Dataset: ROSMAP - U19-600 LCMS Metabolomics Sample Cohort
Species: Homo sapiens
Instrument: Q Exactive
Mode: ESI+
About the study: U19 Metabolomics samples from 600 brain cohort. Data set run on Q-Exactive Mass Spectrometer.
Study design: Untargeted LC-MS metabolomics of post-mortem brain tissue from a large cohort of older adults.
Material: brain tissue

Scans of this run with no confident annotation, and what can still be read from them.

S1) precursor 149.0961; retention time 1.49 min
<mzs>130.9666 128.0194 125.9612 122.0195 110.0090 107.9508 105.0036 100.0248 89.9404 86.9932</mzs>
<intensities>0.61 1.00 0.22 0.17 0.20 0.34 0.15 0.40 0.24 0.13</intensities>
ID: Best ion formula, uncertain: C10H13O+. Much of the strong signal is not assigned to this ion.

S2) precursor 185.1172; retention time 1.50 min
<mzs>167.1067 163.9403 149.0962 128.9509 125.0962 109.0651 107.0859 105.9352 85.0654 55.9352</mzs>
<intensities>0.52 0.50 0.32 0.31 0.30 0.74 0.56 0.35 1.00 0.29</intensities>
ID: Ion C10H17O3+, likely [M+H]+ of C10H16O3; structure open. (p = 0.89).
Peak assignments: 85.0654 C5H9O+ | 107.0859 C8H11+ | 109.0651 C7H9O+ | 125.0962 C8H13O+ | 149.0962 C10H13O+ | 167.1067 C10H15O2+

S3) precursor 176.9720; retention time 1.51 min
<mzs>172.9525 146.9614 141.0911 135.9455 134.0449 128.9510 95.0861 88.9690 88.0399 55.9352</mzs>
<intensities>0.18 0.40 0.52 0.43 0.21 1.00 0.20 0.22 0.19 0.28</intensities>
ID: Reads as iron adduct ion (FeC3H7NO4+). (p = 0.94)

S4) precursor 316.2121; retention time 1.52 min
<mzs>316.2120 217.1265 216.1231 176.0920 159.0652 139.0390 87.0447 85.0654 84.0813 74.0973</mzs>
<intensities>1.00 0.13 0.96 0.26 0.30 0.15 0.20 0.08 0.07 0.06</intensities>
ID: [M+H]+ of C16H29NO5; best candidate, uncertain: COC(=O)CCC(=O)OCCN1C(C)(C)CC(O)CC1(C)C. (p = 0.62).
Peak assignments: 74.0973 C4H12N+ | 84.0813 C5H10N+ | 85.0654 C5H9O+ | 87.0447 C4H7O2+ | 139.0390 C7H7O3+ | 159.0652 C7H11O4+ | 176.0920 C7H14NO4+ | 216.1231 C10H18NO4+ | 316.2120 C16H30NO5+ precursor
Structure candidates for C16H29NO5 [M+H]+, most likely first: COC(=O)CCC(=O)OCCN1C(C)(C)CC(O)CC1(C)C 0.62 | C=C(CC(=O)OC)OOCCN1C(C)(C)CC(O)CC1(C)C 0.06 | COC(=O)CCC(=O)OCCN1C(C)(C)CCC(O)C1(C)C 0.03 | other 0.29

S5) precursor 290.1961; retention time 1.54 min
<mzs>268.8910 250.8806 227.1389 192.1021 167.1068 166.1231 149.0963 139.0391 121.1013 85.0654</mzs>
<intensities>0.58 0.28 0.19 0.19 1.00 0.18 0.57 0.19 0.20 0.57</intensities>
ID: Best ion formula, uncertain: C14H28NO5+. This spectrum alone may not be enough to confirm it. Much of the strong signal is not assigned to this ion.

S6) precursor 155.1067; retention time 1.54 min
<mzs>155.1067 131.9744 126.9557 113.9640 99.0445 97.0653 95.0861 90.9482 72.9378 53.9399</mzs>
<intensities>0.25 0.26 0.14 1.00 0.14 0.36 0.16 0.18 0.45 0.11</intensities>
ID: Ion C9H15O2+, likely [M+H]+ of C9H14O2; structure open. Much of the strong signal is not assigned to this ion.

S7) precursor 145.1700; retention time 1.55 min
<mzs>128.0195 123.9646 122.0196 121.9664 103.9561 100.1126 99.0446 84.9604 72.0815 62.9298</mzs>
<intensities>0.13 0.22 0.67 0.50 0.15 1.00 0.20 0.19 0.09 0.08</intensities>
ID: Ion C8H21N2+, likely [M+H]+ of C8H20N2; structure open. Much of the strong signal is not assigned to this ion.

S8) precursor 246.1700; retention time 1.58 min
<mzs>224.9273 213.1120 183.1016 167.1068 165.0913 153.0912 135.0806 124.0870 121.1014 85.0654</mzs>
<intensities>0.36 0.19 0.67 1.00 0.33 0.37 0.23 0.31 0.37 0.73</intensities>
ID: Ion C12H24NO4+, likely [M+NH4]+ of C12H20O4; structure open. (p = 0.87).
Peak assignments: 85.0654 C5H9O+ | 121.1014 C9H13+ | 135.0806 C9H11O+ | 153.0912 C9H13O2+ | 165.0913 C10H13O2+ | 167.1068 C10H15O2+ | 183.1016 C10H15O3+
